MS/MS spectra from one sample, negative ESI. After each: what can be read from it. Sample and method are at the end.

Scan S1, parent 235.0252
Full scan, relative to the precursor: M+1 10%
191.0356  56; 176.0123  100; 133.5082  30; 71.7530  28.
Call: Likely formula C11H8O6 ([M-H]-, ion C11H7O6-). Confidence 0.87. Retention 68 s. Energy setting: 30.
Ranked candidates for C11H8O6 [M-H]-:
- 7-hydroxy-6-methoxy-2-oxochromene-3-carboxylic acid, COc1cc2cc(C(=O)O)c(=O)oc2cc1O: 8%
- 6-Methoxy-8-hydroxyisocoumarin-3-carboxylic acid, COc1cc(O)c2c(=O)oc(C(=O)O)cc2c1: 7%
- 5-hydroxy-7-methoxy-4-oxochromene-2-carboxylic acid, COc1cc(O)c2c(=O)cc(C(=O)O)oc2c1: 3%
- not listed: 82%
Peak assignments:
- m/z 191.0356 C10H7O4- (CO2 lost)

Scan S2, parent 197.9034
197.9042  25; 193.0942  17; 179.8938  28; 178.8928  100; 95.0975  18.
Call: Reads as inorganic or metal-containing ion. Confidence 0.65. Retention 80 s. Energy setting: 30.

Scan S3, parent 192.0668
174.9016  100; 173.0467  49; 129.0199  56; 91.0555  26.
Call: Likely formula C10H11NO3 ([M-H]-, ion C10H10NO3-). Much of the strong signal is not assigned to this ion. Retention 83 s. Energy setting: 30.

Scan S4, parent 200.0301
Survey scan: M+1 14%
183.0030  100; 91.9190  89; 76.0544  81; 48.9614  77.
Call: Ion formula probably C9H9ClNO2-. The selected precursor is its M+2 isotope peak. Retention 105 s. Energy setting: 30.

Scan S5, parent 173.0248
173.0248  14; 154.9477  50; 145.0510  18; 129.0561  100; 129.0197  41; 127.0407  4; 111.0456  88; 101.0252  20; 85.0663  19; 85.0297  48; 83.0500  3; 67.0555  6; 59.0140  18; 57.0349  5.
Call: No confident formula. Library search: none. The spectrum may be mixed. Retention 129 s. Energy setting: 30.

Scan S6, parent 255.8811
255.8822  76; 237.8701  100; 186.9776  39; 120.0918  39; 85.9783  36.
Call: Reads as inorganic or metal-containing ion. Confidence 0.65. The spectrum may be mixed. Retention 140 s. Energy setting: 30.

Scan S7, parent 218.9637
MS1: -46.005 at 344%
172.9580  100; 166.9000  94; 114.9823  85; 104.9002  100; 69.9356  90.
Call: Reads as inorganic or metal-containing ion. Confidence 0.65. Retention 150 s. Energy setting: 30.

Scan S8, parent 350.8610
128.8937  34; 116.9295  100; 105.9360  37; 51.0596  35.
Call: Reads as inorganic or metal-containing ion. Confidence 0.65. Retention 183 s. Energy setting: 30.

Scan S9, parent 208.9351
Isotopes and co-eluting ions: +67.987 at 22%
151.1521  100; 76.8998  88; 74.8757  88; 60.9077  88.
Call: Reads as inorganic or metal-containing ion. Confidence 0.65. Retention 197 s. Energy setting: 30.

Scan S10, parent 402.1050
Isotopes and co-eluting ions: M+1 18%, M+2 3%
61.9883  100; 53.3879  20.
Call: Ion formula probably C16H20NO11-. This ion alone may not settle the call. Confidence 0.90. Retention 209 s. Energy setting: 30.

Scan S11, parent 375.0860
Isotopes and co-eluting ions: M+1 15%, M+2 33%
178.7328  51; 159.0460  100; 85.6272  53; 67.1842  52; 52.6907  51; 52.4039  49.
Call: Ion formula probably C16H20ClO8-. This ion alone may not settle the call. Much of the strong signal is not assigned to this ion. Retention 210 s. Energy setting: 30.

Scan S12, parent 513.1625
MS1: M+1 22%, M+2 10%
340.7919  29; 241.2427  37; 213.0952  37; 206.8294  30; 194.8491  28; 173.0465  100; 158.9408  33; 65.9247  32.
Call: Ion formula probably C23H29O13-. Much of the strong signal is not assigned to this ion. Retention 210 s. Energy setting: 30.

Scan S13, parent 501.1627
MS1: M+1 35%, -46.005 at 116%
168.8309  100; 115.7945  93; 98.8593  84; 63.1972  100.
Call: Ion formula probably C22H29O13-. This ion alone may not settle the call. Much of the strong signal is not assigned to this ion. Retention 218 s. Energy setting: 30.

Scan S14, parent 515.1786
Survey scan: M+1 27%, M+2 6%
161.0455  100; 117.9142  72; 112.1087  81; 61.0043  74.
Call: Ion formula probably C23H31O13-. Much of the strong signal is not assigned to this ion. Retention 221 s. Energy setting: 30.

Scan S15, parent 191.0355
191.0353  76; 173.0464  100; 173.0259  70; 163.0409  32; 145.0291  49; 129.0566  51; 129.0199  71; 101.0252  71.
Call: Ion formula probably C10H7O4-. The spectrum may be mixed. Retention 222 s. Energy setting: 30.

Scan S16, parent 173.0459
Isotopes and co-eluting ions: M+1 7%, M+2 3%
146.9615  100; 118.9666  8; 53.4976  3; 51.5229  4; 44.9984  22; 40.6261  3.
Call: Ion formula probably C7H9O5-. Much of the strong signal is not assigned to this ion. Retention 223 s. Energy setting: 30.

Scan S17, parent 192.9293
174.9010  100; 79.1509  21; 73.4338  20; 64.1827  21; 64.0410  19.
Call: Reads as inorganic or metal-containing ion. This scan alone may not settle the call. Confidence 0.78. The spectrum may be mixed. Retention 225 s. Energy setting: 30.

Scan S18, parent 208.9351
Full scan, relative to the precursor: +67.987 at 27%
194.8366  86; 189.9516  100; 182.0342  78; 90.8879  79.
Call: Reads as inorganic or metal-containing ion. Confidence 0.65. Retention 228 s. Energy setting: 30.

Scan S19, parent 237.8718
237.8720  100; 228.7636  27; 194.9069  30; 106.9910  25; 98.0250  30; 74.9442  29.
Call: Reads as inorganic or metal-containing ion. Confidence 0.65. Retention 228 s. Energy setting: 30.

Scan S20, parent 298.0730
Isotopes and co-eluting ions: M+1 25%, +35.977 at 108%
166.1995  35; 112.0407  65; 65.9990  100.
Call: Ion formula probably C16H12NO5-. Confidence 0.71. Retention 243 s. Energy setting: 30.
Peak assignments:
- m/z 65.9990 C3NO-
- m/z 112.0407 C5H6NO2- (C11H6O3 lost)

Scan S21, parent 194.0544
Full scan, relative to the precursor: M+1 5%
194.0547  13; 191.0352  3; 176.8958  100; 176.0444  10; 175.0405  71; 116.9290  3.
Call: Ion formula C10H9O4-; adduct and structure open. The selected precursor is its M+1 isotope peak. Retention 244 s. Energy setting: 30.

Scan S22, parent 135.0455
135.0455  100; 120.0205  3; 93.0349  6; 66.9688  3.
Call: Likely formula C8H8O2 ([M-H]-, ion C8H7O2-). The spectrum may be mixed. Retention 245 s. Energy setting: 30.

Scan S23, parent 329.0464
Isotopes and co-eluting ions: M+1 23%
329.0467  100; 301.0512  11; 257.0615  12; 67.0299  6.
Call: Likely formula C20H10O5 ([M-H]-, ion C20H9O5-). Confidence 0.89. Retention 246 s. Energy setting: 30.
Ranked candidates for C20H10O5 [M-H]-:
- 4-(1,4-dioxonaphthalen-2-yl)-3-hydroxynaphthalene-1,2-dione, O=C1C(=O)c2ccccc2C(C2=CC(=O)c3ccccc3C2=O)=C1O: 28%
- 3-(1,4-dioxonaphthalen-2-yl)-4-hydroxynaphthalene-1,2-dione, O=C1C(=O)c2ccccc2C(O)=C1C1=CC(=O)c2ccccc2C1=O: 11%
- 3-(3,4-dioxonaphthalen-1-yl)-4-hydroxynaphthalene-1,2-dione, O=C1C=C(C2=C(O)c3ccccc3C(=O)C2=O)c2ccccc2C1=O: 8%
- O=C1C(O)=c2c(c3ccc(=O)c4c(O)ccc2c4-3)-c2cccc(O)c21: 7%
- 2-(1,4-dioxonaphthalen-2-yl)-3-hydroxynaphthalene-1,4-dione, O=C1C=C(C2=C(O)C(=O)c3ccccc3C2=O)C(=O)c2ccccc21: 5%
- not listed: 41%

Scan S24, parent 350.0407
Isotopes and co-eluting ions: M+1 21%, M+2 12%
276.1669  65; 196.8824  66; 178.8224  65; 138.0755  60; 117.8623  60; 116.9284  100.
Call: Reads as inorganic or metal-containing ion. Confidence 0.65. Retention 247 s. Energy setting: 30.

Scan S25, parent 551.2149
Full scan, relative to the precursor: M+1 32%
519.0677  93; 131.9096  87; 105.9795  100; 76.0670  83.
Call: Ion formula probably C27H35O12-. This ion alone may not settle the call. Much of the strong signal is not assigned to this ion. Retention 251 s. Energy setting: 30.

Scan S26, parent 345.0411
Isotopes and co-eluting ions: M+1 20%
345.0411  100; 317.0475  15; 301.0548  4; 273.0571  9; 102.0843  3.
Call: Likely formula C20H10O6 ([M-H]-, ion C20H9O6-). Confidence 0.76. Retention 251 s. Energy setting: 30.
Ranked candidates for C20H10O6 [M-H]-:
- O=C1C(=O)c2ccccc2C(O)=C1C1=C(O)c2ccccc2C(=O)C1=O: 28%
- 3,3'-Bisjuglone, O=C1C=C(C2=CC(=O)c3cccc(O)c3C2=O)C(=O)c2c(O)cccc21: 14%
- O=C1C(C2=CC(=O)c3c(O)cccc3C2=O)=CC(=O)c2c(O)cccc21: 10%
- O=C1C=C(C2=CC(=O)c3c(O)cccc3C2=O)C(=O)c2c(O)cccc21: 10%
- O=C1C(O)=C(C2=C(O)C(=O)c3ccccc3C2=O)C(=O)c2ccccc21: 4%
- not listed: 34%

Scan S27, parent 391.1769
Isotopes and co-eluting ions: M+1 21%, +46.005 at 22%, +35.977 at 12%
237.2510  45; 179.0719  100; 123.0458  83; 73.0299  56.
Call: Ion formula probably C21H27O7-. Confidence 0.89. Retention 257 s. Energy setting: 30.
Peak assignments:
- m/z 73.0299 C3H5O2-
- m/z 123.0458 C7H7O2-
- m/z 179.0719 C10H11O3-

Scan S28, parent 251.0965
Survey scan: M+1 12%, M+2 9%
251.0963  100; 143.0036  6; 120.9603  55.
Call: Likely formula C10H20O5S ([M-H]-, ion C10H19O5S-). This scan alone may not settle the call. Confidence 0.76. Retention 270 s. Energy setting: 30.
Ranked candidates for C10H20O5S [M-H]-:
- 2-octoxy-2-oxoethanesulfonic acid, CCCCCCCCOC(=O)CS(=O)(=O)O: 40%
- 2-(6-methylheptoxy)-2-oxoethanesulfonic acid, CC(C)CCCCCOC(=O)CS(=O)(=O)O: 13%
- 2-(3-ethyl-4-methylpentoxy)-2-oxoethanesulfonic acid, CCC(CCOC(=O)CS(=O)(=O)O)C(C)C: 4%
- not listed: 43%
Peak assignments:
- m/z 120.9603 C2HO4S- (C8H18O lost)
- m/z 251.0963 C10H19O5S- (precursor)

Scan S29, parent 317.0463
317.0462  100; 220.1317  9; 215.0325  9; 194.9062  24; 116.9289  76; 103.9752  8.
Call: Reads as inorganic or metal-containing ion. Confidence 0.65. The spectrum may be mixed. Retention 272 s. Energy setting: 30.

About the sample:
Organism: Staphylococcus xylosus
Instrument: Thermo Orbitrap Exploris 120
Strain: isolate E63
Treatment: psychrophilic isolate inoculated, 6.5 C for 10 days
Group: psychrophile
Method: negative ion mode
Material: sterilized milk culture
Run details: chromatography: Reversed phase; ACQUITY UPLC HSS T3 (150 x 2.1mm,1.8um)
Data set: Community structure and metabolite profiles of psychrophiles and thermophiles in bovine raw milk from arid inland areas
